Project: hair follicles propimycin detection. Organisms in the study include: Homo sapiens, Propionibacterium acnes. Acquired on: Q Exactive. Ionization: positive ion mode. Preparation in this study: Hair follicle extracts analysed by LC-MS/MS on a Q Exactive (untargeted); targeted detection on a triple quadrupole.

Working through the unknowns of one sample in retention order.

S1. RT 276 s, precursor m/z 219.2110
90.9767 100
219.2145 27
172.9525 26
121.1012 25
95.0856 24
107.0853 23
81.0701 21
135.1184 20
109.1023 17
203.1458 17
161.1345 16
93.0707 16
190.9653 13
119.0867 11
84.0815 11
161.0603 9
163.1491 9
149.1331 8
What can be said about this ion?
Fragments with one fitting formula: 163.1491 C12H19+, 107.0853 C8H11+, 95.0856 C7H11+, 93.0707 C7H9+, 81.0701 C6H9+.

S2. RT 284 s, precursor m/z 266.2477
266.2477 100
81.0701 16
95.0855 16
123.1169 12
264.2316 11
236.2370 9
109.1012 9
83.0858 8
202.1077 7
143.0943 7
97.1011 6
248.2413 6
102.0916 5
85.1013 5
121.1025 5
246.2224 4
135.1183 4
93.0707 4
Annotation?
Ion formula probably C17H32NO+.
Fragment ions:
266.2477 precursor
236.2370 C16H30N+
109.1012 C8H13+
102.0916 C5H12NO+
97.1011 C7H13+
95.0855 C7H11+
93.0707 C7H9+
85.1013 C6H13+
83.0858 C6H11+
81.0701 C6H9+

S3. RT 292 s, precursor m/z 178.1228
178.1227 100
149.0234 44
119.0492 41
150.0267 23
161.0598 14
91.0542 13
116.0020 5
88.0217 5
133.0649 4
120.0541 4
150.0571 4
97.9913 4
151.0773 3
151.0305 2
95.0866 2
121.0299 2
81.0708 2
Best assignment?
Ion formula C11H16NO+; adduct and structure open. May be an in-source fragment.

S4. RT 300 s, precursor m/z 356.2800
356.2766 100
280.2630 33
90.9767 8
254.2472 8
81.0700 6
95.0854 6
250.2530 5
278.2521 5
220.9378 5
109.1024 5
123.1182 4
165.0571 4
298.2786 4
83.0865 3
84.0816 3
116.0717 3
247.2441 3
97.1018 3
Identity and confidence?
Formula candidates: C20H38NO4+, score 0.62. Assuming C20H38NO4+: main product ions: 280.2630 C18H34NO+, 254.2472 C16H32NO+, 250.2530 C17H32N+, 97.1018 C7H13+, 95.0854 C7H11+, 84.0816 C5H10N+, 83.0865 C6H11+, 81.0700 C6H9+.

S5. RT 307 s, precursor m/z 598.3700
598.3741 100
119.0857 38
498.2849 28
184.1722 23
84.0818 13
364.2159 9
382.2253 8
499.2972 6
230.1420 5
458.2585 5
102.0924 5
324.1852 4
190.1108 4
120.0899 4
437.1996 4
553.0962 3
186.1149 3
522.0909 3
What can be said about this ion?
Fragments with one fitting formula: 119.0857 C9H11+.

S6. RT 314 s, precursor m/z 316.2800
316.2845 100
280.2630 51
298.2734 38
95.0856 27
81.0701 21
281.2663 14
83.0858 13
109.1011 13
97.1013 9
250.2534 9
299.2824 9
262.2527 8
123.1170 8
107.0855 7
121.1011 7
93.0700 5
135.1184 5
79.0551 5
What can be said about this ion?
Fragments with one fitting formula: 109.1011 C8H13+, 107.0855 C8H11+, 97.1013 C7H13+, 95.0856 C7H11+, 93.0700 C7H9+, 83.0858 C6H11+, 81.0701 C6H9+, 79.0551 C6H7+.

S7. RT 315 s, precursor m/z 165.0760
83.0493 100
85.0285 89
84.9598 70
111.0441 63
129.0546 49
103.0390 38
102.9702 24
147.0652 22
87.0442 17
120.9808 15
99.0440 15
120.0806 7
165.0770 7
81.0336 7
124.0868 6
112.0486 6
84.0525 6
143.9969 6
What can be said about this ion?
C6H13O5+; most likely C6H12O5 as [M+H]+. No structure assigned.
Candidates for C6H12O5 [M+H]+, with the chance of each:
Rhamnose, CC(O)C(O)C(O)C(O)C=O (11%)
2-deoxyglucose, O=CCC(O)C(O)C(O)CO (8%)
2,4,5,6-tetrahydroxyhexanal, O=CC(O)CC(O)C(O)CO (5%)
Arabino-2-deoxyhexose, OCC1OC(O)CC(O)C1O (3%)
not listed (73%)
Fragment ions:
165.0770 precursor
147.0652 C6H11O4+
129.0546 C6H9O3+
111.0441 C6H7O2+
103.0390 C4H7O3+
99.0440 C5H7O2+
87.0442 C4H7O2+
85.0285 C4H5O2+
83.0493 C5H7O+
81.0336 C5H5O+

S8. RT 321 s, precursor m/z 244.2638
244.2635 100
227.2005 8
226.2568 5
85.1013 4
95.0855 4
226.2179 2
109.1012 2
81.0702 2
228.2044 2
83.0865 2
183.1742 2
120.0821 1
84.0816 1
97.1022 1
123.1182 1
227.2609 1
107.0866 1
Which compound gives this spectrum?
Ion formula probably C15H34NO+.

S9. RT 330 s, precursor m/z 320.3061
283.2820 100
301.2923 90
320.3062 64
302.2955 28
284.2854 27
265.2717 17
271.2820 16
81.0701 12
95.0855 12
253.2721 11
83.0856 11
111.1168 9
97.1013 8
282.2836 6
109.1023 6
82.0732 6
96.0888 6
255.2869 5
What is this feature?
Fragments with one fitting formula: 111.1168 C8H15+, 97.1013 C7H13+, 95.0855 C7H11+, 83.0856 C6H11+, 81.0701 C6H9+.

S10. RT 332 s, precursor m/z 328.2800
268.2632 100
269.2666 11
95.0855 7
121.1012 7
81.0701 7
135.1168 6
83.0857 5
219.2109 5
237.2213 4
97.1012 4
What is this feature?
Fragments with one fitting formula: 95.0855 C7H11+, 81.0701 C6H9+.

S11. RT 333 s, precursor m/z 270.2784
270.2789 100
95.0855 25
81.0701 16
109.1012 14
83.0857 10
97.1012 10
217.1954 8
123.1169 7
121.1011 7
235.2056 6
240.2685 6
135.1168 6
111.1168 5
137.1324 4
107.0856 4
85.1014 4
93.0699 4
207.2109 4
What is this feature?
Ion formula probably C17H36NO+.
Fragment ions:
270.2789 precursor
240.2685 C16H34N+
207.2109 C15H27+
137.1324 C10H17+
111.1168 C8H15+
109.1012 C8H13+
107.0856 C8H11+
97.1012 C7H13+
95.0855 C7H11+
93.0699 C7H9+
85.1014 C6H13+
83.0857 C6H11+
81.0701 C6H9+

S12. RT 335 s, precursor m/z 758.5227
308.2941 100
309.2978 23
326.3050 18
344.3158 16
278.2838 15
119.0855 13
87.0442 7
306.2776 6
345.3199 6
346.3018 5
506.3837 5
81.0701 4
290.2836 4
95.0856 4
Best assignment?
Fragments with one fitting formula: 119.0855 C9H11+, 87.0442 C4H7O2+.

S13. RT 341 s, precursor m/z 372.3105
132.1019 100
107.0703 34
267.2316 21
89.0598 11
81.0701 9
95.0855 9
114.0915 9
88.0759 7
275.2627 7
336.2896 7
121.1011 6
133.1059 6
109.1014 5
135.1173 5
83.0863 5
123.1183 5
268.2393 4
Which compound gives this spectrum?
Formula candidates: C21H42NO4+, score 0.79. Assuming C21H42NO4+: fragments: 336.2896 C21H38NO2+, 267.2316 C17H31O2+, 132.1019 C6H14NO2+, 114.0915 C6H12NO+, 109.1014 C8H13+, 107.0703 C4H11O3+, 95.0855 C7H11+, 88.0759 C4H10NO+, 83.0863 C6H11+, 81.0701 C6H9+.

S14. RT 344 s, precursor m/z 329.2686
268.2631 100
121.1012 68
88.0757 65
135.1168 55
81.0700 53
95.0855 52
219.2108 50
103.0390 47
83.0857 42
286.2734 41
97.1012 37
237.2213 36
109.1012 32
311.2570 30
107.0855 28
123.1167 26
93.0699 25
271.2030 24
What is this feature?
Ion formula C19H37O4+; adduct and structure open. Class: Glycerolipids.
Fragment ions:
311.2570 C19H35O3+
237.2213 C16H29O+
219.2108 C16H27+
109.1012 C8H13+
107.0855 C8H11+
103.0390 C4H7O3+
97.1012 C7H13+
95.0855 C7H11+
93.0699 C7H9+
83.0857 C6H11+
81.0700 C6H9+

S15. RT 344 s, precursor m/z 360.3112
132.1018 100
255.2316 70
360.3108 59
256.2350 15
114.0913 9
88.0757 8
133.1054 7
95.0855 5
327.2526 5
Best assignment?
[M+H]+ of C20H41NO4; probably 2-[bis(2-hydroxyethyl)amino]ethyl tetradecanoate, CCCCCCCCCCCCCC(=O)OCCN(CCO)CCO or a near isomer.
Candidates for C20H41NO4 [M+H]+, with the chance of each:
2-[bis(2-hydroxyethyl)amino]ethyl tetradecanoate, CCCCCCCCCCCCCC(=O)OCCN(CCO)CCO (71%)
not listed (29%)
Fragment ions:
360.3108 precursor
255.2316 C16H31O2+
132.1018 C6H14NO2+
114.0913 C6H12NO+
95.0855 C7H11+
88.0757 C4H10NO+

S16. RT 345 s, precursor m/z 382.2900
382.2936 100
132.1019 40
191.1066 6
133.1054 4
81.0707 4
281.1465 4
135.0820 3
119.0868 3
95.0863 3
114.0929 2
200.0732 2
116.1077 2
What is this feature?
Fragments with one fitting formula: 95.0863 C7H11+, 81.0707 C6H9+.

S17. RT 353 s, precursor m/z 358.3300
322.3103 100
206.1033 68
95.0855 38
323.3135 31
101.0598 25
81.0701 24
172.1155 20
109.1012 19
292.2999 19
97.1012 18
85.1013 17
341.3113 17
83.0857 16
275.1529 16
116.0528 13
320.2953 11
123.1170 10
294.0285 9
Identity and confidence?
Mass differences fit 2 H2O to 322.3103. Fragments with one fitting formula: 109.1012 C8H13+, 101.0598 C5H9O2+, 97.1012 C7H13+, 95.0855 C7H11+, 85.1013 C6H13+, 83.0857 C6H11+, 81.0701 C6H9+.

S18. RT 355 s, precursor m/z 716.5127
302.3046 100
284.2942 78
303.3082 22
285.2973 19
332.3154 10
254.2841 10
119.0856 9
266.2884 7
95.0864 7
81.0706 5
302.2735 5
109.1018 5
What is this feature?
Fragments with one fitting formula: 119.0856 C9H11+, 95.0864 C7H11+, 81.0706 C6H9+. Formula candidates: C39H74NO8S+, score 0.27; C42H70NO8+, score 0.11.

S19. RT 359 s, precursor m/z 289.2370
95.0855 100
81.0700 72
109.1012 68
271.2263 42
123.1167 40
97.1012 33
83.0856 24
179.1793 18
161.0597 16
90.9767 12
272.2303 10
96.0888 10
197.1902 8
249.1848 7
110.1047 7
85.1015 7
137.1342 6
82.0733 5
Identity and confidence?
Probably MG 13:0, C16H32O4, as [M+H]+.
Fragment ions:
271.2263 C16H31O3+
197.1902 C13H25O+
179.1793 C13H23+
109.1012 C8H13+
97.1012 C7H13+
95.0855 C7H11+
85.1015 C6H13+
83.0856 C6H11+
81.0700 C6H9+

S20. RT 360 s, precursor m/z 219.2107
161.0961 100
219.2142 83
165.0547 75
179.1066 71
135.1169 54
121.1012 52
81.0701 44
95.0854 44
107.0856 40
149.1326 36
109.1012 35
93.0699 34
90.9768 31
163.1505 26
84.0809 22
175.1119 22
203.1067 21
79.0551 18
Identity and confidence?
Fragments with one fitting formula: 109.1012 C8H13+, 107.0856 C8H11+, 95.0854 C7H11+, 93.0699 C7H9+, 81.0701 C6H9+, 79.0551 C6H7+.

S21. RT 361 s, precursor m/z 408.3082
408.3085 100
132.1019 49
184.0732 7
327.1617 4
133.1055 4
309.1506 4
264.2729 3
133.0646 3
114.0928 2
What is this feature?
C22H43NNaO4+; most likely C22H43NO4 as [M+Na]+. No structure assigned. Class: Fatty Acyls. This ion alone may not settle the call.
Fragment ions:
408.3085 precursor
133.0646 C9H9O+
132.1019 C6H14NO2+

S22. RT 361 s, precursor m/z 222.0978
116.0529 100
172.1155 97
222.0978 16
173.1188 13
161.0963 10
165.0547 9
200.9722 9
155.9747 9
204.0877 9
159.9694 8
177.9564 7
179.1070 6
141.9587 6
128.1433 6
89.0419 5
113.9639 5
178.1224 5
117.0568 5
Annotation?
Ion formula probably C9H20NOS2+. This spectrum alone may not be enough to confirm it.
Candidates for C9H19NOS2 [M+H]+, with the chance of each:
hydroxy N,N-dibutylcarbamodithioate, CCCCN(CCCC)C(=S)SO (42%)
not listed (58%)
Fragment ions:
222.0978 precursor
204.0877 C9H18NS2+
172.1155 C9H18NS+
128.1433 C8H18N+
116.0529 C5H10NS+
89.0419 C4H9S+

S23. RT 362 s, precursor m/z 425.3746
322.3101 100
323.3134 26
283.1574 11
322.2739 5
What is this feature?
Ion formula probably C25H49N2O3+. This ion alone may not settle the call.
Fragment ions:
322.3101 C21H40NO+
322.2739 C20H36NO2+

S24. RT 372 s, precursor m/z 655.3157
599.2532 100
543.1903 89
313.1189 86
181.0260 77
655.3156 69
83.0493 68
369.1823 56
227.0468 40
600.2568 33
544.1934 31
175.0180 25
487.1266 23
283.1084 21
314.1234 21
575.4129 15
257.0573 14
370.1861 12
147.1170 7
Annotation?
Mass differences fit C4H8 to 599.2532. Fragments with one fitting formula: 147.1170 C11H15+, 83.0493 C5H7O+. Formula candidates: C40H44N2NaO5+, score 0.24.

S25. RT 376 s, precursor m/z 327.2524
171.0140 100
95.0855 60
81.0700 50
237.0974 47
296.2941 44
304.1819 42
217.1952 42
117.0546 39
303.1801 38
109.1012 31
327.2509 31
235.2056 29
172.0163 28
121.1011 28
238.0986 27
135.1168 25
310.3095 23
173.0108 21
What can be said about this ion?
Ion formula C19H35O4+; adduct and structure open.
Fragment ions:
327.2509 precursor
235.2056 C16H27O+
217.1952 C16H25+
117.0546 C5H9O3+
109.1012 C8H13+
95.0855 C7H11+
81.0700 C6H9+
